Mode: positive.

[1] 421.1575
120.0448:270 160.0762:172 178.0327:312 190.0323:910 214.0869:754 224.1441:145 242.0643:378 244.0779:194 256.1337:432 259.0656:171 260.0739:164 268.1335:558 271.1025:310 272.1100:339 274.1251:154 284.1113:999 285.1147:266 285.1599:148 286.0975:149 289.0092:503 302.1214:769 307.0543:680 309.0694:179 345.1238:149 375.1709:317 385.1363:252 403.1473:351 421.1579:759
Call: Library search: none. Tentative formulas, best first: C24H25N2O3S+ 0.87. If right, neutral C24H24N2O3S, [M+H]+. Assuming C24H25N2O3S+: main product ions: 403.1473 C24H23N2O2S+, 385.1363 C24H21N2OS+, 375.1709 C23H23N2O3+, 345.1238 C21H17N2O3+, 309.0694 C17H13N2O2S+, 307.0543 C17H11N2O2S+, 302.1214 C17H20NO2S+, 285.1599 C17H21N2O2+, 284.1113 C17H18NOS+, 272.1100 C16H18NOS+, 268.1335 C17H18NO2+, 260.0739 C14H14NO2S+, 256.1337 C16H18NO2+, 242.0643 C14H12NOS+, 224.1441 C16H18N+, 214.0869 C13H12NO2+, 178.0327 C9H8NOS+, 160.0762 C10H10NO+, 120.0448 C7H6NO+. Losses from the precursor: H2O to 403.1473, 2 H2O to 385.1363. tR 1720 s.

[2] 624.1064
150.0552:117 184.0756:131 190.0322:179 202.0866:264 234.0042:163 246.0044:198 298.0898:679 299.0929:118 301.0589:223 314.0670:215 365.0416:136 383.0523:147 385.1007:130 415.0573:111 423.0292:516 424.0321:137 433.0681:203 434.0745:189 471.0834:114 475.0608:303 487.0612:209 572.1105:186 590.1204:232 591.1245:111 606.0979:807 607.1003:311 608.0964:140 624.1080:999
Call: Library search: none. Formula: undetermined. Losses from the precursor: H2O to 606.0979, H2S to 590.1204. tR 1744 s.

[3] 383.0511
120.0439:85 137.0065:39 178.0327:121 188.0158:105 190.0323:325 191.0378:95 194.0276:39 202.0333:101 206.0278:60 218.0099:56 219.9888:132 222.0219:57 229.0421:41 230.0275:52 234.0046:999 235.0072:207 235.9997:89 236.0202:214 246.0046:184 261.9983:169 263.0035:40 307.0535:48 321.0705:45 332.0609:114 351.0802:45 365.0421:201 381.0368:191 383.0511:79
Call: Ion C19H15N2O3S2+, likely [M+H]+ of C19H14N2O3S2; structure open. tR 1709 s.
Assigned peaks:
383.0511 precursor
365.0421 C19H13N2O2S2+ (loss of H2O)
351.0802 C19H15N2O3S+ (loss of S)
332.0609 C19H12N2O2S+•
321.0705 C18H13N2O2S+ (loss of CH2OS)
307.0535 C17H11N2O2S+ (loss of C2H4OS)
261.9983 C12H8NO2S2+
246.0046 C12H8NOS2+
236.0202 C11H10NOS2+
234.0046 C11H8NOS2+
230.0275 C12H8NO2S+
222.0219 C10H8NO3S+
219.9888 C10H6NOS2+
218.0099 C11H8NS2+
206.0278 C10H8NO2S+
188.0158 C10H6NOS+
178.0327 C9H8NOS+
120.0439 C7H6NO+

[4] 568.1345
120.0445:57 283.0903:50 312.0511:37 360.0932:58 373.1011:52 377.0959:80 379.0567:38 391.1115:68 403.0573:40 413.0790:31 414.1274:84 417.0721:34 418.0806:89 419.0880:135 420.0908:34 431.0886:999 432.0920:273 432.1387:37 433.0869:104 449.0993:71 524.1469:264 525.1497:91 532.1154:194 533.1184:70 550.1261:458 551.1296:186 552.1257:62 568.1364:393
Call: Tentative composition C31H26N3O4S2+. tR 1723 s.
Assigned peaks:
568.1364 precursor
550.1261 C31H24N3O3S2+ (loss of H2O)
532.1154 C31H22N3O2S2+ (loss of 2 H2O)
524.1469 C30H26N3O2S2+ (loss of CO2)
449.0993 C24H21N2O3S2+
433.0869 C26H15N3O2S+•
431.0886 C24H19N2O2S2+
419.0880 C23H19N2O2S2+
414.1274 C24H20N3O2S+
283.0903 C16H15N2OS+
120.0445 C7H6NO+

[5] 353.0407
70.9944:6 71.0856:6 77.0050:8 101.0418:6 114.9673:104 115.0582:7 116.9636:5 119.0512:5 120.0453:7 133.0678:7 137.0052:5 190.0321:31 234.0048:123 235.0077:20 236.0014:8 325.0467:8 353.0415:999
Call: Ion C18H13N2O2S2+, likely [M+H]+ of C18H12N2O2S2; structure open. tR 1750 s.
Possible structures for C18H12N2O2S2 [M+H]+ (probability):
Oc1ccccc1-c1nc(-c2csc(-c3ccccc3O)n2)cs1: 0.21
something else: 0.79
Assigned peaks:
353.0415 precursor
325.0467 C17H13N2OS2+ (loss of CO)
234.0048 C11H8NOS2+
137.0052 C7H5OS+
120.0453 C7H6NO+
114.9673 C4H3S2+
77.0050 C2H5OS+
70.9944 C3H3S+

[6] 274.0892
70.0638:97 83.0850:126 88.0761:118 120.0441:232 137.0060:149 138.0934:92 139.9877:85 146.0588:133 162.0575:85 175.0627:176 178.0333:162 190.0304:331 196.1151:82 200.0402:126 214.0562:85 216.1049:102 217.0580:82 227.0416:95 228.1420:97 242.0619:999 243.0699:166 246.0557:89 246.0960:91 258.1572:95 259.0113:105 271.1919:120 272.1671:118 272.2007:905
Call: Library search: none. Formula: undetermined. By mass alone: 88.0761 C4H10NO+, 83.0850 C6H11+. tR 1767 s.

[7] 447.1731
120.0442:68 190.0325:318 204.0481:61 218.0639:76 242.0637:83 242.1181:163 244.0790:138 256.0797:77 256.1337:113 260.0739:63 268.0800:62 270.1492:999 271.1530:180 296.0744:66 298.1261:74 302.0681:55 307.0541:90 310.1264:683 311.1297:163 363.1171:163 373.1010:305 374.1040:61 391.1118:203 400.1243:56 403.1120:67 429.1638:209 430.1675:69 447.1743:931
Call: Ion C26H27N2O3S+, likely [M+H]+ of C26H26N2O3S; structure open. tR 1760 s.
Assigned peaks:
447.1743 precursor
429.1638 C26H25N2O2S+ (loss of H2O)
403.1120 C23H19N2O3S+ (loss of C3H8)
391.1118 C22H19N2O3S+ (loss of C4H8)
373.1010 C22H17N2O2S+ (loss of C4H10O)
363.1171 C21H19N2O2S+ (loss of C5H8O)
310.1264 C19H20NOS+
307.0541 C17H11N2O2S+
298.1261 C18H20NOS+
296.0744 C17H14NO2S+
270.1492 C17H20NO2+
268.0800 C16H14NOS+
260.0739 C14H14NO2S+
256.1337 C16H18NO2+
256.0797 C15H14NOS+
244.0790 C14H14NOS+
242.1181 C15H16NO2+
242.0637 C14H12NOS+
218.0639 C12H12NOS+
204.0481 C11H10NOS+
120.0442 C7H6NO+

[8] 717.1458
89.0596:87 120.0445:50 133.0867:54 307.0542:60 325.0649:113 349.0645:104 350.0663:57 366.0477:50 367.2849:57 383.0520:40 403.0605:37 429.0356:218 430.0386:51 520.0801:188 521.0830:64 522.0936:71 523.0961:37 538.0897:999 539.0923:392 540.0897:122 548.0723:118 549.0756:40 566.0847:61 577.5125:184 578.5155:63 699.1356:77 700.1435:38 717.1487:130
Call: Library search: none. Tentative formulas, best first: C24H33N2O23+ 0.20. By mass alone: 133.0867 C6H13O3+, 89.0596 C4H9O2+. tR 1731 s.

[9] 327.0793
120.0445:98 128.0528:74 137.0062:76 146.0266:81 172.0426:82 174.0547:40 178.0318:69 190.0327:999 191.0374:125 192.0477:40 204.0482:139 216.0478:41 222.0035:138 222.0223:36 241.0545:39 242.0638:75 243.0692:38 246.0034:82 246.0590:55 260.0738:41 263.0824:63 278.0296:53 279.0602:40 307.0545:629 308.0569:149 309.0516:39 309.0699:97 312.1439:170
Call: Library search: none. Tentative formulas, best first: C17H15N2O3S+ 0.85. If right, neutral C17H14N2O3S, [M+H]+. Assuming C17H15N2O3S+: fragment formulas: 309.0699 C17H13N2O2S+, 263.0824 C16H11N2O2+, 260.0738 C14H14NO2S+, 246.0590 C13H12NO2S+, 242.0638 C14H12NOS+, 216.0478 C12H10NOS+, 204.0482 C11H10NOS+, 192.0477 C10H10NOS+, 178.0318 C9H8NOS+, 174.0547 C10H8NO2+, 172.0426 C7H10NO2S+, 146.0266 C5H8NO2S+, 137.0062 C7H5OS+, 120.0445 C7H6NO+. tR 1778 s.

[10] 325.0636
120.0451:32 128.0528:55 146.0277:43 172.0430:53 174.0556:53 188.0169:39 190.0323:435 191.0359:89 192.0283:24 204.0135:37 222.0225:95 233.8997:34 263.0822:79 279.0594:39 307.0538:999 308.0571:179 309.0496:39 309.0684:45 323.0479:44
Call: Ion C17H13N2O3S+, likely [M+H]+ of C17H12N2O3S; structure open. tR 1768 s.
Possible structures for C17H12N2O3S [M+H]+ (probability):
O=C(O)c1ccccc1N=Cc1csc(-c2ccccc2O)n1 (in silico): 0.12
something else: 0.88
Assigned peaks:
307.0538 C17H11N2O2S+ (loss of H2O)
263.0822 C16H11N2O2+ (loss of CH2OS)
222.0225 C10H8NO3S+
174.0556 C10H8NO2+

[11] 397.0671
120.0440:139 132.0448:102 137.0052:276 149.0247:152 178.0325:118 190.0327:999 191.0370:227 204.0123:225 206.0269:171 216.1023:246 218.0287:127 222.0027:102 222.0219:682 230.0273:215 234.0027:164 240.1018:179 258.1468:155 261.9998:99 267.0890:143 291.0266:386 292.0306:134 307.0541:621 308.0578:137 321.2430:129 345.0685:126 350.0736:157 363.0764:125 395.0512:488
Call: Tentative composition C20H17N2O3S2+. tR 1734 s.
Possible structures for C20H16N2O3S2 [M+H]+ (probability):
CC(=O)CSc1nc2scc(-c3ccc(C)o3)c2c(=O)n1-c1ccccc1: 0.29
CCOc1ccc(N2C(=O)C(=C3C(=O)N(C)c4ccccc43)SC2=S)cc1: 0.10
COc1ccc(-c2csc3[nH]c(=S)n(-c4ccccc4)c(=O)c23)cc1OC: 0.05
something else: 0.56
Assigned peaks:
350.0736 C19H14N2O3S+•
345.0685 C20H13N2O2S+ (loss of H4OS)
307.0541 C17H11N2O2S+ (loss of C3H6OS)
291.0266 C13H11N2O2S2+
267.0890 C16H13NO3+•
261.9998 C12H8NO2S2+
240.1018 C15H14NO2+
230.0273 C12H8NO2S+
222.0219 C10H8NO3S+
206.0269 C10H8NO2S+
204.0123 C10H6NO2S+
178.0325 C9H8NOS+
137.0052 C7H5OS+
132.0448 C8H6NO+
120.0440 C7H6NO+

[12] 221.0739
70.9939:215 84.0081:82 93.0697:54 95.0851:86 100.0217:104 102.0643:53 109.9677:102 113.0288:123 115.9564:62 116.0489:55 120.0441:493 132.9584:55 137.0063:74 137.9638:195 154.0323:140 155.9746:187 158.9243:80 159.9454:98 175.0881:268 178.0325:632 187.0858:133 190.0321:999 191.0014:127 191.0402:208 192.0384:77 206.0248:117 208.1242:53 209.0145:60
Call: Ion C11H13N2OS+, likely [M+H]+ of C11H12N2OS; structure open. tR 1713 s.
Assigned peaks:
191.0402 C10H9NOS+•
187.0858 C11H11N2O+ (loss of H2S)
178.0325 C9H8NOS+ (loss of C2H5N)
154.0323 C7H8NOS+ (loss of C4H5N)
137.0063 C7H5OS+ (loss of C4H8N2)
120.0441 C7H6NO+
116.0489 C8H6N+
100.0217 C4H6NS+
95.0851 C7H11+
93.0697 C7H9+

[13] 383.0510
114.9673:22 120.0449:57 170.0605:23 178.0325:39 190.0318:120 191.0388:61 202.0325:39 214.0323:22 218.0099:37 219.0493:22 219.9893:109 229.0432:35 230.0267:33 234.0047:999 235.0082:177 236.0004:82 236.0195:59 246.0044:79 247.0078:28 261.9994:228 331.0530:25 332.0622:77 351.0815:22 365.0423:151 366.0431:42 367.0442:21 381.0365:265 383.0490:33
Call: Ion C19H15N2O3S2+, likely [M+H]+ of C19H14N2O3S2; structure open. tR 1754 s.
Assigned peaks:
383.0490 precursor
365.0423 C19H13N2O2S2+ (loss of H2O)
261.9994 C12H8NO2S2+
246.0044 C12H8NOS2+
236.0195 C11H10NOS2+
234.0047 C11H8NOS2+
219.9893 C10H6NOS2+
120.0449 C7H6NO+

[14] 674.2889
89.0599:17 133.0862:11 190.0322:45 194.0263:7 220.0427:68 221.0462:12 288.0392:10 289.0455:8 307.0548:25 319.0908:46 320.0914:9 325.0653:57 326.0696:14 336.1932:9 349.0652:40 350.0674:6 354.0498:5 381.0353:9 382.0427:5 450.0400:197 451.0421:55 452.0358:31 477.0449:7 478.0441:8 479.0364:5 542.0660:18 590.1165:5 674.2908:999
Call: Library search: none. Formula: undetermined. By mass alone: 133.0862 C6H13O3+, 89.0599 C4H9O2+. tR 1739 s.

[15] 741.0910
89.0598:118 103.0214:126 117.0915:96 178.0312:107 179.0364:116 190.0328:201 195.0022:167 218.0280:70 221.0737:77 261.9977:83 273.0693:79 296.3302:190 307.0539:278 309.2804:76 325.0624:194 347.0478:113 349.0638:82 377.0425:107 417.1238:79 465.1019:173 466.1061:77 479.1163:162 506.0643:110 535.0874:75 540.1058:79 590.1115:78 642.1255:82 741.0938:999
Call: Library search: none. Formula: undetermined. By mass alone: 117.0915 C6H13O2+, 89.0598 C4H9O2+. tR 1780 s.

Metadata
Organism or sample type: Pseudomonas aeruginosa
Acquired on: maXis
Preparation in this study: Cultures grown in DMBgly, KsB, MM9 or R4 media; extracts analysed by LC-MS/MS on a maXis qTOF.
Strain: TUEPA
Medium: DMBgly
Project: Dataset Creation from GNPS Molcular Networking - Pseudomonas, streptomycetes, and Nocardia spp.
Keywords: paired omics, Pseudomonas, Nocardia, Streptomycetes
